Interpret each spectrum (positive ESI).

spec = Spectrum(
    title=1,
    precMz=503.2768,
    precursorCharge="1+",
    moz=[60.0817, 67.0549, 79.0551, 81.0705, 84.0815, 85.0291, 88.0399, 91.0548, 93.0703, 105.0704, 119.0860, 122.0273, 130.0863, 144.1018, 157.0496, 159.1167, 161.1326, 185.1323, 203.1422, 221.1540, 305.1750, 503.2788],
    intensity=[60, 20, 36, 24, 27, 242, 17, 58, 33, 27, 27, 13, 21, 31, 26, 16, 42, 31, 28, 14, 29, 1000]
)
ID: Fragments with one fitting formula: 161.1326 C12H17+, 159.1167 C12H15+, 119.0860 C9H11+, 105.0704 C8H9+, 93.0703 C7H9+, 91.0548 C7H7+, 88.0399 C3H6NO2+, 85.0291 C4H5O2+, 84.0815 C5H10N+, 81.0705 C6H9+, 79.0551 C6H7+, 67.0549 C5H7+, 60.0817 C3H10N+. Often a marker: 91.0548 (benzyl or tropylium), 85.0291 (the acylcarnitine marker); isomers are possible. Candidate ion formulas, none certain: C27H39N2O7+ (100% of fragment height). Retention time: 411 s.

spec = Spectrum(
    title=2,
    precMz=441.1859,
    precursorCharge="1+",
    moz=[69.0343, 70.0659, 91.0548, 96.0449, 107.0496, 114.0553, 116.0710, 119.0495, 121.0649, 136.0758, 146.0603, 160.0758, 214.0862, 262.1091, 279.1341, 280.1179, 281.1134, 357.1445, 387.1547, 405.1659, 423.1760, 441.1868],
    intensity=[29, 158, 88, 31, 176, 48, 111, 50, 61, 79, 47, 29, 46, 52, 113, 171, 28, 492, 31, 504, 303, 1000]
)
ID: Likely formula C20H28N2O9 ([M+H]+, ion C20H29N2O9+). Retention time: 411 s.
Peaks:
m/z 441.1868 precursor
m/z 423.1760 C20H27N2O8+ (loss of H2O)
m/z 405.1659 C20H25N2O7+ (loss of 2 H2O)
m/z 387.1547 C20H23N2O6+ (loss of 3 H2O)
m/z 357.1445 C19H21N2O5+ (loss of CH8O4)
m/z 281.1134 C13H17N2O5+ (loss of C7H12O4)
m/z 280.1179 C14H18NO5+ (loss of C6H11NO4)
m/z 279.1341 C14H19N2O4+ (loss of C6H10O5)
m/z 262.1091 C14H16NO4+ (loss of C6H13NO5)
m/z 214.0862 C13H12NO2+
m/z 160.0758 C10H10NO+
m/z 146.0603 C9H8NO+
m/z 136.0758 C8H10NO+
m/z 121.0649 C8H9O+
m/z 119.0495 C8H7O+
m/z 116.0710 C5H10NO2+
m/z 114.0553 C5H8NO2+
m/z 107.0496 C7H7O+
m/z 96.0449 C5H6NO+
m/z 91.0548 C7H7+
m/z 70.0659 C4H8N+
m/z 69.0343 C4H5O+
Chance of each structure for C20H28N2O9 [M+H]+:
O=C(CNC(Cc1ccc(O)cc1)C(=O)N1CCCC1C(=O)O)C(O)C(O)C(O)CO (in silico) 0.09
O=C(O)C1CCCN1C(=O)C(Cc1ccc(O)cc1)NCC1(O)OC(CO)C(O)C1O (in silico) 0.05
none of these 0.86

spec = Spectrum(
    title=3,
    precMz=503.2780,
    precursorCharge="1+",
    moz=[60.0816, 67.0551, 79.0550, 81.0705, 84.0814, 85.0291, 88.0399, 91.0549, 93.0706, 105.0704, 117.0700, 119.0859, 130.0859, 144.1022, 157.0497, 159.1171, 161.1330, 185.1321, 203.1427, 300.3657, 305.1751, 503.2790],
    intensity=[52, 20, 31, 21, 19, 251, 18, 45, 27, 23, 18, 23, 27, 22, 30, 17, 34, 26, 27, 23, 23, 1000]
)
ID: Fragments with one fitting formula: 161.1330 C12H17+, 159.1171 C12H15+, 119.0859 C9H11+, 117.0700 C9H9+, 105.0704 C8H9+, 93.0706 C7H9+, 91.0549 C7H7+, 88.0399 C3H6NO2+, 85.0291 C4H5O2+, 84.0814 C5H10N+, 81.0705 C6H9+, 79.0550 C6H7+, 67.0551 C5H7+, 60.0816 C3H10N+. Often a marker: 91.0549 (benzyl or tropylium), 85.0291 (the acylcarnitine marker); isomers are possible. Retention time: 412 s.

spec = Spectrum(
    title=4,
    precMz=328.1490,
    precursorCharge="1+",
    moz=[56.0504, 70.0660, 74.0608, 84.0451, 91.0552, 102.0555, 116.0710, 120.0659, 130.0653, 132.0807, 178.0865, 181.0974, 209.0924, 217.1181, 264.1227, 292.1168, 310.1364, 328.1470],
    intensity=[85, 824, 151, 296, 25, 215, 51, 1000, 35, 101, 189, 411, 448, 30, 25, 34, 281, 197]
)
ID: Likely formula C14H21N3O6 ([M+H]+, ion C14H22N3O6+). The spectrum may be mixed. Retention time: 414 s.
Peaks:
m/z 328.1470 precursor
m/z 209.0924 C10H13N2O3+ (loss of C4H9NO3)
m/z 181.0974 C9H13N2O2+ (loss of C5H9NO4)
m/z 178.0865 C10H12NO2+ (loss of C4H10N2O4)
m/z 132.0807 C9H10N+ (loss of C5H12N2O6)
m/z 120.0659 C4H10NO3+
m/z 116.0710 C5H10NO2+
m/z 102.0555 C4H8NO2+
m/z 84.0451 C4H6NO+
m/z 74.0608 C3H8NO+
m/z 70.0660 C4H8N+
m/z 56.0504 C3H6N+

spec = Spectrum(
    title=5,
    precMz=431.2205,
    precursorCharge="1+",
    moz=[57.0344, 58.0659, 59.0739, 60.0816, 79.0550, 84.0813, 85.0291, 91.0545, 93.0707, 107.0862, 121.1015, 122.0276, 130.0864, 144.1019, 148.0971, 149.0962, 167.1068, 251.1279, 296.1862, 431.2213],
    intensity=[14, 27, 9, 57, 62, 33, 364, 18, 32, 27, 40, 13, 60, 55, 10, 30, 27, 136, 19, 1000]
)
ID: Ion formula probably C20H35N2O6S+. Retention time: 416 s.
Peaks:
m/z 431.2213 precursor
m/z 296.1862 C16H26NO4+ (loss of C4H9NO2S)
m/z 251.1279 C14H19O4+ (loss of C6H16N2O2S)
m/z 167.1068 C10H15O2+
m/z 149.0962 C10H13O+
m/z 144.1019 C7H14NO2+
m/z 130.0864 C6H12NO2+
m/z 121.1015 C9H13+
m/z 107.0862 C8H11+
m/z 93.0707 C7H9+
m/z 91.0545 C7H7+
m/z 85.0291 C4H5O2+
m/z 84.0813 C5H10N+
m/z 79.0550 C6H7+
m/z 60.0816 C3H10N+
m/z 58.0659 C3H8N+

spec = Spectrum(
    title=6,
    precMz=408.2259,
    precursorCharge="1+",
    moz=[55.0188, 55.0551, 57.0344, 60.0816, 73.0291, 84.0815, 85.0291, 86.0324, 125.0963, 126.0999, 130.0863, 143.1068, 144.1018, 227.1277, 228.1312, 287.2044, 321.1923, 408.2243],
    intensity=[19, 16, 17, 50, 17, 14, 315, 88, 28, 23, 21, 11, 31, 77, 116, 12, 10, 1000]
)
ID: Likely formula C18H34N2O6S ([M+H]+, ion C18H35N2O6S+). The selected precursor is its M+1 isotope peak. Retention time: 422 s.

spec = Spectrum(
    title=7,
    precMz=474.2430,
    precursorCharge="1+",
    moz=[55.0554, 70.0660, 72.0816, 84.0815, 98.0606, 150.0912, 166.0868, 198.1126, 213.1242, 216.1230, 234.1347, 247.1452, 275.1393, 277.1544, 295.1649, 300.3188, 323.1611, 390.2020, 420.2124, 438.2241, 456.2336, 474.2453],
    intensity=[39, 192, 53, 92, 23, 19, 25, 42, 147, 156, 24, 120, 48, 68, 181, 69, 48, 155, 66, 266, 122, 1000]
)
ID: Likely formula C21H35N3O9 ([M+H]+, ion C21H36N3O9+). Retention time: 424 s.
Peaks:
m/z 474.2453 precursor
m/z 456.2336 C21H34N3O8+ (loss of H2O)
m/z 438.2241 C21H32N3O7+ (loss of 2 H2O)
m/z 420.2124 C21H30N3O6+ (loss of 3 H2O)
m/z 390.2020 C20H28N3O5+ (loss of CH8O4)
m/z 323.1611 C16H23N2O5+ (loss of C5H13NO4)
m/z 295.1649 C15H23N2O4+ (loss of C6H13NO5)
m/z 277.1544 C15H21N2O3+ (loss of C6H15NO6)
m/z 247.1452 C14H19N2O2+
m/z 234.1347 C10H20NO5+
m/z 216.1230 C10H18NO4+
m/z 213.1242 C10H17N2O3+
m/z 198.1126 C10H16NO3+
m/z 166.0868 C9H12NO2+
m/z 150.0912 C9H12NO+
m/z 98.0606 C5H8NO+
m/z 84.0815 C5H10N+
m/z 72.0816 C4H10N+
m/z 70.0660 C4H8N+
m/z 55.0554 C4H7+
Chance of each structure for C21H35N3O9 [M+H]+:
CC(C)C(NCC(=O)C(O)C(O)C(O)CO)C(=O)N1CCCC1C(=O)N1CCCC1C(=O)O (in silico) 0.21
none of these 0.79

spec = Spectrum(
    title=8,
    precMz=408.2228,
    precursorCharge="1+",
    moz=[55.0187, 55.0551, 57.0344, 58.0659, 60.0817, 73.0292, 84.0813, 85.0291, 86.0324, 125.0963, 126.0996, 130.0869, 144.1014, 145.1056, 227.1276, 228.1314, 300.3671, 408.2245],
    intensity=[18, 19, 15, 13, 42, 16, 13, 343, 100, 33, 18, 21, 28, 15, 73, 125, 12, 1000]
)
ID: Likely formula C18H34N2O6S ([M+H]+, ion C18H35N2O6S+). The selected precursor is its M+1 isotope peak. Retention time: 426 s.

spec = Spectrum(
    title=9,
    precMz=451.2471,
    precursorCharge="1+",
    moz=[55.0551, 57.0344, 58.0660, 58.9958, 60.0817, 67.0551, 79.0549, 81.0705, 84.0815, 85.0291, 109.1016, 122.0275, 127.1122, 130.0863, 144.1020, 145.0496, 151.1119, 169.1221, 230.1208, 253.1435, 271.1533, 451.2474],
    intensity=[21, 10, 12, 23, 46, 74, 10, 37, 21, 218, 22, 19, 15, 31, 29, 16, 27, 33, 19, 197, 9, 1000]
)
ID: Fragments with one fitting formula: 109.1016 C8H13+, 85.0291 C4H5O2+, 84.0815 C5H10N+, 81.0705 C6H9+, 67.0551 C5H7+, 60.0817 C3H10N+, 58.0660 C3H8N+, 55.0551 C4H7+. Often a marker: 85.0291 (the acylcarnitine marker); isomers are possible. Retention time: 430 s.

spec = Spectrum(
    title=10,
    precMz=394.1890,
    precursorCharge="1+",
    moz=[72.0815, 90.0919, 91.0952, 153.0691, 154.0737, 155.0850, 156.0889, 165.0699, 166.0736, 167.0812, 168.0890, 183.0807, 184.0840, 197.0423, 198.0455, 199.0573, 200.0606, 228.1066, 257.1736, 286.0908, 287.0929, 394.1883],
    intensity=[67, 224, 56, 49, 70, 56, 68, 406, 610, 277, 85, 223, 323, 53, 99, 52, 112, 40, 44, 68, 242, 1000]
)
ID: Fragments with one fitting formula: 90.0919 C4H12NO+, 72.0815 C4H10N+. Retention time: 432 s.

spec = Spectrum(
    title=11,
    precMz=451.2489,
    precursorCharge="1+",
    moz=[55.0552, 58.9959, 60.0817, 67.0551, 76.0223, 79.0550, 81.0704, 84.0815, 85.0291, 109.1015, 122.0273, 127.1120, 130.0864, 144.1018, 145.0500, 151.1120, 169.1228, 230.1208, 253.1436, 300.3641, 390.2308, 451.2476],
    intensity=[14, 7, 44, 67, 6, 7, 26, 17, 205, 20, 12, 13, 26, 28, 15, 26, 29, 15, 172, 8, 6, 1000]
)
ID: Fragments with one fitting formula: 109.1015 C8H13+, 85.0291 C4H5O2+, 84.0815 C5H10N+, 81.0704 C6H9+, 67.0551 C5H7+, 60.0817 C3H10N+, 55.0552 C4H7+. Often a marker: 85.0291 (the acylcarnitine marker); isomers are possible. Retention time: 443 s.

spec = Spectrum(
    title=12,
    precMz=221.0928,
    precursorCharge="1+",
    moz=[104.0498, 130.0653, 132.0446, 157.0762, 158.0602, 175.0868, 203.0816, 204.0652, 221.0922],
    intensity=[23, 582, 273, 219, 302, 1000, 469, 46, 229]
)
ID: Neutral losses: H2O to 203.0816, CH2O2 to 175.0868, CH2O2 + H2O to 157.0762. Fragments with one fitting formula: 157.0762 C10H9N2+, 130.0653 C9H8N+. Often a marker: 130.0653 (indole methylene); isomers are possible. Retention time: 454 s.

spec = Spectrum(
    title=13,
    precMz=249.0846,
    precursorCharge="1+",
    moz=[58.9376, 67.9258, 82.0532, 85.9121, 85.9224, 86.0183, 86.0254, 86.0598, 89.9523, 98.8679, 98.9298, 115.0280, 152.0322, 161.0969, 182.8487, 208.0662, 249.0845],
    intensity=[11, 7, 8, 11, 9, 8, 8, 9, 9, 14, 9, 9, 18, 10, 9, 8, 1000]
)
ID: Ion formula probably C10H14N2NaO4+. Another ion of the same compound would help confirm this. Retention time: 455 s.

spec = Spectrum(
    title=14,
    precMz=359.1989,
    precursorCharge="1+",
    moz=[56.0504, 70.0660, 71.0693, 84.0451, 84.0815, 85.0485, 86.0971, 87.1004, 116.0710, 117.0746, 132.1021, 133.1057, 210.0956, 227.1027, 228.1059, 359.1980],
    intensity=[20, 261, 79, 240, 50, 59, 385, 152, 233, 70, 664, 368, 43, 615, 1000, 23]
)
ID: Likely formula C16H27N3O6 ([M+H]+, ion C16H28N3O6+). The selected precursor is its M+1 isotope peak. Retention time: 462 s.

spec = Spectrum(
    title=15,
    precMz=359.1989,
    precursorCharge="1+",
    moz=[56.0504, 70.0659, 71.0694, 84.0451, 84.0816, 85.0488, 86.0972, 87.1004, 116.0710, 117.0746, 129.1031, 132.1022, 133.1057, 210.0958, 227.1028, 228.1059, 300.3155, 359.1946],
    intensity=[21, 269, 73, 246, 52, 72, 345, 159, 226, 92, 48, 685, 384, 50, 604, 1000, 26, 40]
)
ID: Likely formula C16H27N3O6 ([M+H]+, ion C16H28N3O6+). The selected precursor is its M+1 isotope peak. Retention time: 462 s.

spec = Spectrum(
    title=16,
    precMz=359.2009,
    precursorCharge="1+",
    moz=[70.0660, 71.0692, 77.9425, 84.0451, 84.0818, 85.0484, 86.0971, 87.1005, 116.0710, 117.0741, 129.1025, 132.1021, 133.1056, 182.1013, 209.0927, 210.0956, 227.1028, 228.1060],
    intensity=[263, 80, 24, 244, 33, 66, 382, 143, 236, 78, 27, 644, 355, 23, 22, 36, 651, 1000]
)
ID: Likely formula C16H27N3O6 ([M+H]+, ion C16H28N3O6+). Likely class: Carboxylic acids and derivatives. The selected precursor is its M+1 isotope peak. Retention time: 463 s.

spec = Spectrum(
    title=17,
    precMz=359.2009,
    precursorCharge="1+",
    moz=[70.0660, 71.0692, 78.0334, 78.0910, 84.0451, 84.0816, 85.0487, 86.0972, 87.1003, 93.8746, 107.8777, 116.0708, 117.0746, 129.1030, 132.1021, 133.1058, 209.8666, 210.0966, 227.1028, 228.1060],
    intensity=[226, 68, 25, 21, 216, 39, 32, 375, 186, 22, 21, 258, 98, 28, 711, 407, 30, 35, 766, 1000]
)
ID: Likely formula C16H27N3O6 ([M+H]+, ion C16H28N3O6+). Likely class: Carboxylic acids and derivatives. The selected precursor is its M+1 isotope peak. Retention time: 464 s.

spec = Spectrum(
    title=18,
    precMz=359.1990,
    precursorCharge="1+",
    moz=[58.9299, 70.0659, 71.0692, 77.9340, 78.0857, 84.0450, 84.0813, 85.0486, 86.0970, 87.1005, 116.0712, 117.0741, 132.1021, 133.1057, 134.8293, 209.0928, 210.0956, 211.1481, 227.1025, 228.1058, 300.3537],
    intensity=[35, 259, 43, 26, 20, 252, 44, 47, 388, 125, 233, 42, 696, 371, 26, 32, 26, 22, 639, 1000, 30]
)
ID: Likely formula C16H27N3O6 ([M+H]+, ion C16H28N3O6+). Likely class: Carboxylic acids and derivatives. The selected precursor is its M+1 isotope peak. Retention time: 466 s.

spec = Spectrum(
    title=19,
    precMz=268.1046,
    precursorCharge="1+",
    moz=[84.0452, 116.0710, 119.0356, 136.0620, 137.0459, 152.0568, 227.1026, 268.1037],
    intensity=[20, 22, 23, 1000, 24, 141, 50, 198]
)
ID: Tentatively Adenosine, Nc1ncnc2c1ncn2C1OC(CO)C(O)C1O (C10H13N5O4, [M+H]+). Likely class: Purine nucleosides. Retention time: 480 s.
Peaks:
m/z 268.1037 precursor
m/z 152.0568 C5H6N5O+ (loss of C5H8O3)
m/z 136.0620 C5H6N5+ (loss of C5H8O4)
Chance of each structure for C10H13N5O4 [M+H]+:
Adenosine, Nc1ncnc2c1ncn2C1OC(CO)C(O)C1O 0.67
none of these 0.33

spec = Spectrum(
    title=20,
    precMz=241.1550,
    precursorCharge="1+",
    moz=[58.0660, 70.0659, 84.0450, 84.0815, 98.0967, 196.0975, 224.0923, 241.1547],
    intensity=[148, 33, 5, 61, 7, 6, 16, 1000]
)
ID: The ion is C12H21N2O3+. Retention time: 486 s.
Peaks:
m/z 241.1547 precursor
m/z 196.0975 C10H14NO3+ (loss of C2H7N)
m/z 98.0967 C6H12N+ (loss of C6H9NO3)
m/z 84.0815 C5H10N+ (loss of C7H11NO3)
m/z 70.0659 C4H8N+ (loss of C8H13NO3)
m/z 58.0660 C3H8N+ (loss of C9H13NO3)
Chance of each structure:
N,N-dimethyl-prolyl-proline, C[N+]1(C)CCCC1C(=O)N1CCCC1C(=O)O as [M]+ 0.30
CN(C)CC1(C(=O)N2CCCC2C(=O)O)CC1 as [M+H]+ (in silico) 0.03
CN(C)CCC=CC(=O)N1CCCC1C(=O)O as [M+H]+ (in silico) 0.03
none of these 0.64

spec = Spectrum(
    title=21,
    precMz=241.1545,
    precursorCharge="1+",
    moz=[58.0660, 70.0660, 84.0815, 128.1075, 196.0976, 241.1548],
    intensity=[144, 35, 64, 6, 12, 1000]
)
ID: The ion is C12H21N2O3+. Retention time: 508 s.
Peaks:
m/z 241.1548 precursor
m/z 196.0976 C10H14NO3+ (loss of C2H7N)
m/z 128.1075 C7H14NO+ (loss of C5H7NO2)
m/z 84.0815 C5H10N+ (loss of C7H11NO3)
m/z 70.0660 C4H8N+ (loss of C8H13NO3)
m/z 58.0660 C3H8N+ (loss of C9H13NO3)
Chance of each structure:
N,N-dimethyl-prolyl-proline, C[N+]1(C)CCCC1C(=O)N1CCCC1C(=O)O as [M]+ 0.30
CN(C)CC1(C(=O)N2CCCC2C(=O)O)CC1 as [M+H]+ (in silico) 0.03
CN(C)CCC=CC(=O)N1CCCC1C(=O)O as [M+H]+ (in silico) 0.03
none of these 0.64

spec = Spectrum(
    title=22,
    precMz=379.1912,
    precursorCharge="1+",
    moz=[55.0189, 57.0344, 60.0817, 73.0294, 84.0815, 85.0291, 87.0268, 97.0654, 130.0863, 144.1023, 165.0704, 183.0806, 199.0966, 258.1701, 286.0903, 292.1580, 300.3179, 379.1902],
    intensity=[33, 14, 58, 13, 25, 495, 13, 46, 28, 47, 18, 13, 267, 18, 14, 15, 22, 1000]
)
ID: Fragments with one fitting formula: 97.0654 C6H9O+, 85.0291 C4H5O2+, 84.0815 C5H10N+, 60.0817 C3H10N+, 55.0189 C3H3O+. Often a marker: 85.0291 (the acylcarnitine marker); isomers are possible. Retention time: 522 s.

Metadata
Sample origin: Homo sapiens
MS platform: Thermo Q Exactive HF hybrid Orbitrap
Sample: material: feces; clinical group: peanut allergic; time: infancy; allergic infant: Allergic infant; chromatography: HILIC; SeQuant ZIC-pHILIC (150 x 2.1 mm,5um)
Title: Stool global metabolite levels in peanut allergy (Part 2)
